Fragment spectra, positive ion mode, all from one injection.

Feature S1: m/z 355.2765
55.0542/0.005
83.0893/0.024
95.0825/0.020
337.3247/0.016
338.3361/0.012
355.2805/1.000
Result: Reads as siloxane background ion. This scan alone may not settle the call. Estimated probability 0.93. Eluted at 2.7 min.

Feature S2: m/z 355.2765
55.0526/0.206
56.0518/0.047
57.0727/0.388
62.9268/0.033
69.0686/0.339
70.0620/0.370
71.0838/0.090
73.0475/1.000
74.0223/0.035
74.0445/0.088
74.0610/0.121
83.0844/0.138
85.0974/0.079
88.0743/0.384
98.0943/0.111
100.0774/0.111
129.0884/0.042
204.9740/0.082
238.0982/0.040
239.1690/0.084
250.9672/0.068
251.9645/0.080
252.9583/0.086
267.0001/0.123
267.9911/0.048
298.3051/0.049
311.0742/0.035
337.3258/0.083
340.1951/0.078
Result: Reads as siloxane background ion. This scan alone may not settle the call. Estimated probability 0.93. Eluted at 2.7 min.

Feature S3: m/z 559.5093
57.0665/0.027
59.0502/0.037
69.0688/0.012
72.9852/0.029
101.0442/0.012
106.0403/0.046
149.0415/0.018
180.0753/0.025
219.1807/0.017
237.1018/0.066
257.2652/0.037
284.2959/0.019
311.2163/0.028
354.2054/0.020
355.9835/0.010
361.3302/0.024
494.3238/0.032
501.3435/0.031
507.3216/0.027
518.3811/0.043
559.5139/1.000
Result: The ion is C34H68N2NaO2+. This ion alone may not settle the call. Eluted at 2.8 min.

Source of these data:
Organism: Antarctic bacteria
Mass spectrometer: Agilent QTOF
Study: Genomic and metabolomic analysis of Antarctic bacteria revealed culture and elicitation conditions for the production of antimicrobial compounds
